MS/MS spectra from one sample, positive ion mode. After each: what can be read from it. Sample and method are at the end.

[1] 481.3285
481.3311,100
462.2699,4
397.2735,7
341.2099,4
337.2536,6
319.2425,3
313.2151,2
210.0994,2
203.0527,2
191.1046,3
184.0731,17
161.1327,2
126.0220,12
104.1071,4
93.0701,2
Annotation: Low-mass fragments fit 161.1327 C12H17+, 104.1071 C5H14NO+, 93.0701 C7H9+. Possible markers: 104.1071 (choline). Retention time: 5.7 min.

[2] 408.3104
408.3109,5 <C24H42NO4+ (precursor)>
373.2743,27 <C24H37O3+>
356.2677,10
355.2633,100 <C24H35O2+>
338.2561,6
337.2524,45 <C24H33O+>
319.2423,9 <C24H31+>
285.2214,5
243.2108,27 <C18H27+>
227.1798,4
213.1642,6 <C16H21+>
211.1485,4 <C16H19+>
173.1329,4
161.1322,7 <C12H17+>
159.1169,6 <C12H15+>
147.1171,7 <C11H15+>
135.1171,8 <C10H15+>
133.1010,5 <C10H13+>
121.1009,5 <C9H13+>
107.0855,7 <C8H11+>
95.0856,7 <C7H11+>
75.0265,7
Annotation: Tentatively 7alpha-hydroxy-3-oxo-5beta-cholan-24-oate, CC(CCC(=O)O)C1CCC2C3C(O)CC4CC(=O)CCC4(C)C3CCC12C or a related isomer (C24H38O4, [M+NH4]+). Class: Steroids and steroid derivatives. Retention time: 5.7 min.
Candidates for C24H38O4 [M+NH4]+, with the chance of each: 30% Apocholic acid, CC(CCC(=O)O)C1CCC2=C3CCC4CC(O)CCC4(C)C3CC(O)C21C; 12% 7alpha-hydroxy-3-oxo-5beta-cholan-24-oate, CC(CCC(=O)O)C1CCC2C3C(O)CC4CC(=O)CCC4(C)C3CCC12C; 58% other

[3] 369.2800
369.2800,91 <C25H37O2+ (precursor)>
319.2433,8 <C24H31+>
299.2007,9 <C20H27O2+>
287.2013,22 <C19H27O2+>
227.1421,8 <C16H19O+>
213.1644,10 <C16H21+>
191.1798,7 <C14H23+>
173.1325,9 <C13H17+>
159.1175,12 <C12H15+>
147.1172,8 <C11H15+>
145.1009,9 <C11H13+>
135.1166,10 <C10H15+>
133.1013,9 <C10H13+>
121.1015,11 <C9H13+>
119.0860,8 <C9H11+>
109.1013,11 <C8H13+>
107.0857,11 <C8H11+>
95.0855,13 <C7H11+>
85.0285,100 <C4H5O2+>
81.0701,10 <C6H9+>
60.0811,9
55.0547,7 <C4H7+>
Annotation: C25H37O2+; most likely C25H40O4 as [M+H-2H2O]+. No structure assigned. Retention time: 5.6 min.

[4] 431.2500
414.2370,10
413.2374,100 <C28H30FN2+>
402.7434,10
395.2282,17
323.3292,10
271.1796,20 <C17H23N2O+>
238.2008,11
124.1125,14 <C8H14N+>
114.8793,9
91.0546,12
Annotation: Tentative composition C28H32FN2O+. This scan alone may not settle the call. Retention time: 5.6 min.

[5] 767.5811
358.2820,11
357.2790,100 <C24H37O2+>
339.2683,13 <C24H35O+>
321.2578,7 <C24H33+>
261.1848,5 <C17H25O2+>
247.1693,7 <C16H23O2+>
243.2106,6 <C18H27+>
229.1945,5 <C17H25+>
221.1534,7 <C14H21O2+>
215.1796,12 <C16H23+>
195.1378,7 <C12H19O2+>
189.1638,5 <C14H21+>
175.1481,7 <C13H19+>
161.1323,7 <C12H17+>
149.1326,6 <C11H17+>
147.1167,6 <C11H15+>
135.1168,10 <C10H15+>
121.1011,6 <C9H13+>
109.1011,6 <C8H13+>
107.0854,5 <C8H11+>
95.0855,6 <C7H11+>
81.0700,7 <C6H9+>
Annotation: Tentatively CC(CCC(=O)OC1CCC2(C)C(CCC3C2CC(O)C2(C)C(C(C)CCC(=O)O)CCC32)C1)C1CCC2C3CCC4CC(O)CCC4(C)C3CC(O)C12C or a related isomer (C48H78O7, [M+H]+). Class: Steroids and steroid derivatives. Retention time: 5.6 min.

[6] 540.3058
481.2312,34 <C23H39NaO7P+>
357.2408,5
335.2584,28 <C21H35O3+>
295.1281,5 <C10H25NaO6P+>
275.3208,6
251.8261,5
146.9818,100 <C2H5NaO4P+>
133.1015,5 <C10H13+>
120.0298,5 <C3H6NO4+>
104.1069,8 <C5H14NO+>
95.0856,8 <C7H11+>
93.0697,8 <C7H9+>
86.0966,42 <C5H12N+>
81.0701,11 <C6H9+>
67.0546,9 <C5H7+>
Annotation: A weak lead: LPC 18:3, C26H48NO7P, [M+Na]+. Retention time: 5.6 min.

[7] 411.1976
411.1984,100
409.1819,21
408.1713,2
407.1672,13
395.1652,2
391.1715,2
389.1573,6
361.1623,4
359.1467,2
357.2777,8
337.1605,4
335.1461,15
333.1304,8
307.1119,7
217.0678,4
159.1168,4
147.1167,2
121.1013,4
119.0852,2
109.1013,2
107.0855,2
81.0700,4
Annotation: Low-mass fragments fit 159.1168 C12H15+, 147.1167 C11H15+, 121.1013 C9H13+, 119.0852 C9H11+, 109.1013 C8H13+, 107.0855 C8H11+, 81.0700 C6H9+. Retention time: 5.6 min.

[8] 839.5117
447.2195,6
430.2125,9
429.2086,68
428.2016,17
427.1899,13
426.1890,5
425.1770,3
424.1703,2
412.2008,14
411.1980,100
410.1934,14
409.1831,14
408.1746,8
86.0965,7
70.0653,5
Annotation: Low-mass fragments fit 86.0965 C5H12N+, 70.0653 C4H8N+. Retention time: 5.7 min.

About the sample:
Source: Mus musculus
Instrument: Q Exactive
Preparation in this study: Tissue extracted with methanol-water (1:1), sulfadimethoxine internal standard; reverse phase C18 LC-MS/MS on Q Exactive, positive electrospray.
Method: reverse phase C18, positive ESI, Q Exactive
Extract: methanol-water (1:1)
Study: ABX 3D Mouse Plates 1-16
Tags: 3DMouse
